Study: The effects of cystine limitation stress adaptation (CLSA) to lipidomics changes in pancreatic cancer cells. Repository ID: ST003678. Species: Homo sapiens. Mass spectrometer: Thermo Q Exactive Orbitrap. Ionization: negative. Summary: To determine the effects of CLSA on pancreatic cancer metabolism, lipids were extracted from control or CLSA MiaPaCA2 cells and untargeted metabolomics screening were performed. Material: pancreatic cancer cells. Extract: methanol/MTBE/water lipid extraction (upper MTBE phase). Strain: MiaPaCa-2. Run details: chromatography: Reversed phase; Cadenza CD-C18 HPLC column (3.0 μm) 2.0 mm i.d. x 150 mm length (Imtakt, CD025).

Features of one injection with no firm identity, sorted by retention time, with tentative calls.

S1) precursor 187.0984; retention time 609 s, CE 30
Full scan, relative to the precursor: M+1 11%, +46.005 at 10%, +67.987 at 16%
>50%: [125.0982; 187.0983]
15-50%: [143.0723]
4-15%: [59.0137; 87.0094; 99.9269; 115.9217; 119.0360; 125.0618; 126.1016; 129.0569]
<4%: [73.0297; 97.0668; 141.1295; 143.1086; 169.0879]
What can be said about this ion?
Ion formula probably C9H15O4-. The call may need more than this one scan.

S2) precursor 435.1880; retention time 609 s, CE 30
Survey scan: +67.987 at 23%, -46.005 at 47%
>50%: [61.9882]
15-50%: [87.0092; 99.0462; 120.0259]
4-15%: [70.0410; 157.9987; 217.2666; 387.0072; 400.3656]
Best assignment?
Small ions: 87.0092 C3H3O3-, 70.0410 C2H4N3-.

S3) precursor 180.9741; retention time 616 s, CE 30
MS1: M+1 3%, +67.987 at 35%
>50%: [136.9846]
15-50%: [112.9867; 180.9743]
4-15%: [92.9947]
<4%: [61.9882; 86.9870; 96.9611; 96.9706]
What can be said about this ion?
Likely inorganic or metal-containing ion.

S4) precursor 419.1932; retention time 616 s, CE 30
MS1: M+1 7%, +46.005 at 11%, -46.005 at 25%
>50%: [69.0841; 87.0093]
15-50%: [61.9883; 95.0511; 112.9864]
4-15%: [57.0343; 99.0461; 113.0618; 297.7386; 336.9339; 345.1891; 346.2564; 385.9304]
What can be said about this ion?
Small ions: 95.0511 C6H7O-, 87.0093 C3H3O3-, 57.0343 C3H5O-.

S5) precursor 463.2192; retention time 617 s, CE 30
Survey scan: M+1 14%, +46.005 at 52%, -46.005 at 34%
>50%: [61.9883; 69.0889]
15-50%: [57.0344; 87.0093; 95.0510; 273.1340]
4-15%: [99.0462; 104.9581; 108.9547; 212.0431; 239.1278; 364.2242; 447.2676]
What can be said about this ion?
Small ions: 95.0510 C6H7O-, 87.0093 C3H3O3-, 57.0344 C3H5O-.

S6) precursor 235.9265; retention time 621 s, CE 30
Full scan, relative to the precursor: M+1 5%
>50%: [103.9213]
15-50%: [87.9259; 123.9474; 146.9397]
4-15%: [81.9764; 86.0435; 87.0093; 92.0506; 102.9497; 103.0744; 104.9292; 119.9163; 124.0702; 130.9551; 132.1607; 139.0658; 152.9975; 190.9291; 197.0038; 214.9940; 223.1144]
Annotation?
Likely inorganic or metal-containing ion.

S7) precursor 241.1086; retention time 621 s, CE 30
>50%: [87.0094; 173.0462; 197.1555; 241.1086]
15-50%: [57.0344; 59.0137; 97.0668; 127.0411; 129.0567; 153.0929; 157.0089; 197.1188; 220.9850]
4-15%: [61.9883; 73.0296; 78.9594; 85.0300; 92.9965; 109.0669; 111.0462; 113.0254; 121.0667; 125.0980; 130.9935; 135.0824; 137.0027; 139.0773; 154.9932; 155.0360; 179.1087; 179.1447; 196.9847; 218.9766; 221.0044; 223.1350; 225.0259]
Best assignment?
Losses from the precursor: CO2 to 197.1188, C5H8 to 173.0462. Ion formula probably C12H17O5-. This ion alone may not settle the call. The spectrum may be mixed.

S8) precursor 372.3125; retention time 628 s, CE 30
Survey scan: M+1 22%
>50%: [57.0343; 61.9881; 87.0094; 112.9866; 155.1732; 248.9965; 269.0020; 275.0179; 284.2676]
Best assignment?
Main product ions: 87.0094 C3H3O3-, 57.0343 C3H5O-. Ion formula probably C21H42NO4-. Some main peaks are unassigned, so the spectrum may be mixed.
